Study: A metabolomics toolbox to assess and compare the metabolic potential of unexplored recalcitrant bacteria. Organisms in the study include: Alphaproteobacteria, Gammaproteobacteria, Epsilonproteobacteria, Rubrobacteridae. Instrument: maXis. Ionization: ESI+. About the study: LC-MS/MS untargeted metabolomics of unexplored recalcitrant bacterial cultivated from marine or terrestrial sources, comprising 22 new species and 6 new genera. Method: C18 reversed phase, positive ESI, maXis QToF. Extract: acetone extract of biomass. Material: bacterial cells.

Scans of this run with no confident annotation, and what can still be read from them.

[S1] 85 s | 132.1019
{"mz": [69.0697, 70.0650, 71.0684, 72.0806, 84.0444, 84.0807, 85.0840, 86.0963, 87.0999, 112.0870, 130.0863, 132.1017], "height": [148, 156, 22, 22, 42, 197, 17, 999, 59, 31, 44, 20], "ann": ["C5H9+ loss of CH5NO2", "C4H8N+ loss of C2H6O2", "", "", "C4H6NO+ loss of C2H8O", "C5H10N+ loss of CH4O2", "", "C5H12N+ loss of CH2O2", "", "", "", "C6H14NO2+ precursor"]}
Tentatively Leucine, CC(C)CC(N)C(=O)O or a related isomer (C6H13NO2, [M+H]+). Class: Carboxylic acids and derivatives. (p = 0.61).
Possible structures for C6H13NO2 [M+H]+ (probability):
Leucine, CC(C)CC(N)C(=O)O (0.61)
Isoleucine, CCC(C)C(N)C(=O)O (0.05)
not listed (0.34)

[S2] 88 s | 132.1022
{"mz": [69.0698, 70.0649, 72.0804, 84.0443, 84.0807, 86.0964, 87.0997, 130.0861, 132.1030], "height": [129, 49, 15, 31, 111, 999, 54, 25, 14], "ann": ["C5H9+ loss of CH5NO2", "C4H8N+ loss of C2H6O2", "", "", "C5H10N+ loss of CH4O2", "C5H12N+ loss of CH2O2", "", "", "C6H14NO2+ precursor"]}
Tentatively Leucine, CC(C)CC(N)C(=O)O or a related isomer (C6H13NO2, [M+H]+). Class: Carboxylic acids and derivatives. (p = 0.62).
Possible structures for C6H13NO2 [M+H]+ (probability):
Leucine, CC(C)CC(N)C(=O)O (0.62)
Isoleucine, CCC(C)C(N)C(=O)O (0.05)
not listed (0.33)

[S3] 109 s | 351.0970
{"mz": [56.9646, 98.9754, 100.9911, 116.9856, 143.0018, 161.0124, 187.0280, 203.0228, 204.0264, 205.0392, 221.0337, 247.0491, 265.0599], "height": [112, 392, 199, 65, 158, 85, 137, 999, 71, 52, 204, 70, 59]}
Reads as calcium adduct ion (CaC12H23O9+). (p = 0.80)

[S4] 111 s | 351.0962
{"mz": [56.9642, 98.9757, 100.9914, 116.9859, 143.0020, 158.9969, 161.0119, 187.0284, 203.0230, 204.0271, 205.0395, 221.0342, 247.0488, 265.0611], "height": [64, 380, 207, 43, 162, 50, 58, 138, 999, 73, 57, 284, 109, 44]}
Reads as calcium adduct ion (CaC12H23O9+). (p = 0.80)

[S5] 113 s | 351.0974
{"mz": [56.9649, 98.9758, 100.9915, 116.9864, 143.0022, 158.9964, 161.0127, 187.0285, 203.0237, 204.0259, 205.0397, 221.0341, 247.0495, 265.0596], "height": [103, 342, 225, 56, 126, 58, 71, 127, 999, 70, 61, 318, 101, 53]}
Reads as calcium adduct ion (CaC12H23O9+). (p = 0.80)

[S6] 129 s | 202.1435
{"mz": [72.0806, 81.0699, 98.0966, 99.0997, 116.1071, 142.0862, 144.1020, 145.1054, 183.0231], "height": [126, 49, 735, 42, 94, 79, 999, 123, 41], "ann": ["C4H10N+ valine immonium", "C6H9+", "C6H12N+", "", "C6H14NO+ loss of C4H6O2", "C7H12NO2+ loss of C3H8O", "C7H14NO2+ (*C(C)NC(C(=O)O)C(C)C)", "", ""]}
[M+H]+ of C10H19NO3, probably CC(=O)CC(C)NC(C(=O)O)C(C)C. Class: Carboxylic acids and derivatives. (p = 0.72).
Possible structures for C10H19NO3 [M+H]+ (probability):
CC(=O)CC(C)NC(C(=O)O)C(C)C (0.72)
not listed (0.28)

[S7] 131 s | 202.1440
{"mz": [70.0648, 72.0805, 79.0543, 81.0698, 98.0965, 99.0999, 116.1068, 142.0860, 144.1020, 145.1055, 183.0237], "height": [13, 81, 18, 24, 590, 39, 123, 26, 999, 97, 13], "ann": ["", "C4H10N+ valine immonium", "", "", "C6H12N+", "", "C6H14NO+ loss of C4H6O2", "", "C7H14NO2+ (*C(C)NC(C(=O)O)C(C)C)", "", ""]}
[M+H]+ of C10H19NO3, probably CC(=O)CC(C)NC(C(=O)O)C(C)C. Class: Carboxylic acids and derivatives. (p = 0.72).
Possible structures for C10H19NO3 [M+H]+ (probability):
CC(=O)CC(C)NC(C(=O)O)C(C)C (0.72)
not listed (0.28)

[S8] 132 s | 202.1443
{"mz": [72.0808, 81.0699, 98.0967, 99.1000, 116.1072, 142.0867, 144.1022, 145.1058, 156.1392], "height": [87, 25, 627, 46, 103, 11, 999, 74, 17], "ann": ["C4H10N+ valine immonium", "", "C6H12N+", "", "C6H14NO+ loss of C4H6O2", "", "C7H14NO2+ (*C(C)NC(C(=O)O)C(C)C)", "", ""]}
[M+H]+ of C10H19NO3, probably CC(=O)CC(C)NC(C(=O)O)C(C)C. Class: Carboxylic acids and derivatives. (p = 0.72).
Possible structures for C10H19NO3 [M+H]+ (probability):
CC(=O)CC(C)NC(C(=O)O)C(C)C (0.72)
not listed (0.28)

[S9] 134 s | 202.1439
{"mz": [72.0807, 81.0700, 98.0964, 99.0998, 116.1071, 142.0869, 144.1019, 145.1053, 156.1382], "height": [98, 30, 639, 49, 113, 11, 999, 84, 10], "ann": ["C4H10N+ valine immonium", "", "C6H12N+", "", "C6H14NO+ loss of C4H6O2", "", "C7H14NO2+ (*C(C)NC(C(=O)O)C(C)C)", "", ""]}
[M+H]+ of C10H19NO3, probably CC(=O)CC(C)NC(C(=O)O)C(C)C. Class: Carboxylic acids and derivatives. (p = 0.72).
Possible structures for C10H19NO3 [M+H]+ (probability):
CC(=O)CC(C)NC(C(=O)O)C(C)C (0.72)
not listed (0.28)

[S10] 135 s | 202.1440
{"mz": [72.0807, 81.0701, 98.0966, 99.1001, 116.1073, 144.1021, 145.1055, 156.1390], "height": [78, 26, 624, 39, 107, 999, 86, 14], "ann": ["C4H10N+ valine immonium", "", "C6H12N+", "", "C6H14NO+ loss of C4H6O2", "C7H14NO2+ (*C(C)NC(C(=O)O)C(C)C)", "", ""]}
[M+H]+ of C10H19NO3, probably CC(=O)CC(C)NC(C(=O)O)C(C)C. Class: Carboxylic acids and derivatives. (p = 0.72).
Possible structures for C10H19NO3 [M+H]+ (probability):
CC(=O)CC(C)NC(C(=O)O)C(C)C (0.72)
not listed (0.28)

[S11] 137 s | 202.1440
{"mz": [72.0807, 79.0542, 81.0702, 96.0809, 98.0966, 99.0999, 116.1072, 144.1020, 145.1056, 156.1384], "height": [73, 10, 21, 11, 609, 52, 109, 999, 76, 13], "ann": ["C4H10N+ valine immonium", "", "", "", "C6H12N+", "", "C6H14NO+ loss of C4H6O2", "C7H14NO2+ (*C(C)NC(C(=O)O)C(C)C)", "", ""]}
[M+H]+ of C10H19NO3, probably CC(=O)CC(C)NC(C(=O)O)C(C)C. Class: Carboxylic acids and derivatives. (p = 0.72).
Possible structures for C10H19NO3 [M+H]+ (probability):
CC(=O)CC(C)NC(C(=O)O)C(C)C (0.72)
not listed (0.28)

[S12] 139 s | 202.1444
{"mz": [72.0807, 81.0701, 98.0966, 99.0999, 116.1075, 126.0917, 144.1021, 145.1057, 156.1393], "height": [102, 32, 655, 45, 89, 15, 999, 98, 15], "ann": ["C4H10N+ valine immonium", "", "C6H12N+", "", "C6H14NO+ loss of C4H6O2", "", "C7H14NO2+ (*C(C)NC(C(=O)O)C(C)C)", "", ""]}
[M+H]+ of C10H19NO3, probably CC(=O)CC(C)NC(C(=O)O)C(C)C. Class: Carboxylic acids and derivatives. (p = 0.72).
Possible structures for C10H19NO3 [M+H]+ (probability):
CC(=O)CC(C)NC(C(=O)O)C(C)C (0.72)
not listed (0.28)

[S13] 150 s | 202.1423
{"mz": [72.0805, 81.0697, 98.0963, 99.0994, 116.1068, 144.1017, 145.1054, 156.1377], "height": [100, 24, 654, 43, 126, 999, 78, 11], "ann": ["C4H10N+", "", "C6H12N+", "", "C6H14NO+ loss of C4H6O2", "C7H14NO2+ loss of C3H6O", "", ""]}
Tentatively CC(=O)CC(C)NC(C(=O)O)C(C)C (C10H19NO3, [M+H]+). Class: Carboxylic acids and derivatives. This scan alone may not settle the call. (p = 0.64).
Possible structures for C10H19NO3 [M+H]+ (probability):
CC(=O)CC(C)NC(C(=O)O)C(C)C (0.64)
not listed (0.36)

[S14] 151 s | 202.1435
{"mz": [72.0807, 79.0539, 81.0696, 98.0965, 99.0997, 116.1069, 117.1102, 144.1020, 145.1053, 156.1388], "height": [90, 10, 34, 623, 41, 114, 13, 999, 84, 11], "ann": ["C4H10N+ valine immonium", "", "", "C6H12N+", "", "C6H14NO+ loss of C4H6O2", "", "C7H14NO2+ (*C(C)NC(C(=O)O)C(C)C)", "", ""]}
[M+H]+ of C10H19NO3, probably CC(=O)CC(C)NC(C(=O)O)C(C)C. Class: Carboxylic acids and derivatives. (p = 0.72).
Possible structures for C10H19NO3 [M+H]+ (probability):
CC(=O)CC(C)NC(C(=O)O)C(C)C (0.72)
not listed (0.28)

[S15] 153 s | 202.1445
{"mz": [72.0806, 79.0538, 81.0698, 98.0964, 99.0998, 116.1071, 117.1101, 144.1019, 145.1051, 156.1390], "height": [103, 13, 29, 665, 44, 108, 10, 999, 80, 16], "ann": ["C4H10N+ valine immonium", "", "", "C6H12N+", "", "C6H14NO+ loss of C4H6O2", "", "C7H14NO2+ (*C(C)NC(C(=O)O)C(C)C)", "", ""]}
[M+H]+ of C10H19NO3, probably CC(=O)CC(C)NC(C(=O)O)C(C)C. Class: Carboxylic acids and derivatives. (p = 0.72).
Possible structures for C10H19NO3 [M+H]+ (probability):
CC(=O)CC(C)NC(C(=O)O)C(C)C (0.72)
not listed (0.28)

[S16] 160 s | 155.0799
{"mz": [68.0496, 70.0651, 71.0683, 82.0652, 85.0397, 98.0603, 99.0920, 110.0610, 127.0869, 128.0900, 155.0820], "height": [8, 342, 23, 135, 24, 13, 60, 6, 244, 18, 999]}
By mass alone: 127.0869 C6H11N2O+, 99.0920 C5H11N2+, 85.0397 C3H5N2O+, 82.0652 C5H8N+, 70.0651 C4H8N+.

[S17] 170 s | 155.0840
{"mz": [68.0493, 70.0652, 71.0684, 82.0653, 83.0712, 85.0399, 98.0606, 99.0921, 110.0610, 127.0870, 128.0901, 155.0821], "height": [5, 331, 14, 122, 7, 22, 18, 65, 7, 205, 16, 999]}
By mass alone: 98.0606 C5H8NO+.

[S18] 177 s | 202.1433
{"mz": [72.0807, 98.0964, 99.1003, 116.1073, 144.1020, 145.1051], "height": [72, 610, 46, 106, 999, 90], "ann": ["C4H10N+ valine immonium", "C6H12N+", "", "C6H14NO+ loss of C4H6O2", "C7H14NO2+ (*C(C)NC(C(=O)O)C(C)C)", ""]}
[M+H]+ of C10H19NO3, probably CC(=O)CC(C)NC(C(=O)O)C(C)C. Class: Carboxylic acids and derivatives. (p = 0.72).
Possible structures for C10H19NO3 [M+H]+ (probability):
CC(=O)CC(C)NC(C(=O)O)C(C)C (0.72)
not listed (0.28)

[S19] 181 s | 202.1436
{"mz": [72.0808, 81.0697, 98.0967, 99.0994, 116.1070, 144.1022, 145.1054], "height": [85, 22, 612, 35, 107, 999, 80], "ann": ["C4H10N+ valine immonium", "", "C6H12N+", "", "C6H14NO+ loss of C4H6O2", "C7H14NO2+ (*C(C)NC(C(=O)O)C(C)C)", ""]}
[M+H]+ of C10H19NO3, probably CC(=O)CC(C)NC(C(=O)O)C(C)C. Class: Carboxylic acids and derivatives. (p = 0.72).
Possible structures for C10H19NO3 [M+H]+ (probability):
CC(=O)CC(C)NC(C(=O)O)C(C)C (0.72)
not listed (0.28)

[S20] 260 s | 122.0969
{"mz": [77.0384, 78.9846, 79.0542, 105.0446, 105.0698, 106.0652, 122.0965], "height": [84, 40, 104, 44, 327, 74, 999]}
Losses from the precursor: NH3 to 105.0698, C2H7N to 77.0384. Formula candidates: C8H12N+ (score 0.76, explains 78%). If C8H12N+: fragments: 106.0652 C7H8N+, 105.0698 C8H9+, 79.0542 C6H7+, 77.0384 C6H5+.

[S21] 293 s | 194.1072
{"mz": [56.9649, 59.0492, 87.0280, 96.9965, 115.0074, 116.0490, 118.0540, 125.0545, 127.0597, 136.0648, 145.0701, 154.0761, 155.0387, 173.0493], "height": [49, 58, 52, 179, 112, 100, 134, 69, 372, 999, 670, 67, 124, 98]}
By mass alone: 59.0492 C3H7O+.

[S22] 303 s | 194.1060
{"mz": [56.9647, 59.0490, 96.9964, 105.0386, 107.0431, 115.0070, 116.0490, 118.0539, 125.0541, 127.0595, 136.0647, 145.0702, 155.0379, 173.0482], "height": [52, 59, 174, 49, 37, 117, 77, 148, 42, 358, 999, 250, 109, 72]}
By mass alone: 59.0490 C3H7O+.

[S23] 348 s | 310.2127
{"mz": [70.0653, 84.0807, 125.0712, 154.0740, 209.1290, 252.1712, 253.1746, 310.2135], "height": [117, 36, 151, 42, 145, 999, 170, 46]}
Formula candidates: C16H28N3O3+ (score 0.82, explains 86%). Top candidate: [M+H]+ of C16H27N3O3. If C16H28N3O3+: fragments: 252.1712 C13H22N3O2+, 209.1290 C11H17N2O2+, 125.0712 C6H9N2O+, 70.0653 C4H8N+.

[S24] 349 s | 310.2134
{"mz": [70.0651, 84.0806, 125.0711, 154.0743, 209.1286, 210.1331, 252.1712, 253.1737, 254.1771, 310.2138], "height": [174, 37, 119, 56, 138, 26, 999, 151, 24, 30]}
By mass alone: 70.0651 C4H8N+. Formula candidates: C16H28N3O3+ (score 0.20, explains 78%).

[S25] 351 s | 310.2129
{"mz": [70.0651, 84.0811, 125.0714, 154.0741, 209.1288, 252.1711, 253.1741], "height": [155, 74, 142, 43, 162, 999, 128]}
Formula candidates: C16H28N3O3+ (score 0.81, explains 88%). Top candidate: [M+H]+ of C16H27N3O3. If C16H28N3O3+: fragments: 252.1711 C13H22N3O2+, 209.1288 C11H17N2O2+, 125.0714 C6H9N2O+, 84.0811 C5H10N+, 70.0651 C4H8N+.

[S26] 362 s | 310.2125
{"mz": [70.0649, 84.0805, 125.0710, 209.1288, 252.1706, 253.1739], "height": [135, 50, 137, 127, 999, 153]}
Formula candidates: C16H28N3O3+ (score 0.85, explains 86%). Top candidate: [M+H]+ of C16H27N3O3. If C16H28N3O3+: main product ions: 252.1706 C13H22N3O2+, 209.1288 C11H17N2O2+, 125.0710 C6H9N2O+, 84.0805 C5H10N+, 70.0649 C4H8N+.

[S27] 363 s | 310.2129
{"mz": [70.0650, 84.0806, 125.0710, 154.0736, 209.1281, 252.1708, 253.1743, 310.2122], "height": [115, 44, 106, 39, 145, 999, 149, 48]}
Formula candidates: C16H28N3O3+ (score 0.73, explains 86%). Top candidate: [M+H]+ of C16H27N3O3. If C16H28N3O3+: fragment formulas: 252.1708 C13H22N3O2+, 209.1281 C11H17N2O2+, 125.0710 C6H9N2O+, 84.0806 C5H10N+, 70.0650 C4H8N+.

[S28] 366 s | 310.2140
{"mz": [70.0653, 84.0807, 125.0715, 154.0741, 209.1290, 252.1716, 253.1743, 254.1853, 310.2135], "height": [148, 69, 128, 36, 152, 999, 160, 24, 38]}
By mass alone: 125.0715 C6H9N2O+, 84.0807 C5H10N+, 70.0653 C4H8N+. Formula candidates: C16H28N3O3+ (score 0.12, explains 87%).

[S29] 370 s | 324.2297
{"mz": [70.0649, 84.0805, 125.0710, 209.1292, 266.1872, 267.1900], "height": [122, 52, 104, 78, 999, 162], "ann": ["C4H8N+", "C5H10N+", "C6H9N2O+", "C11H17N2O2+", "C14H24N3O2+ loss of C3H6O", ""]}
Best ion formula, uncertain: C17H30N3O3+. (p = 0.75)
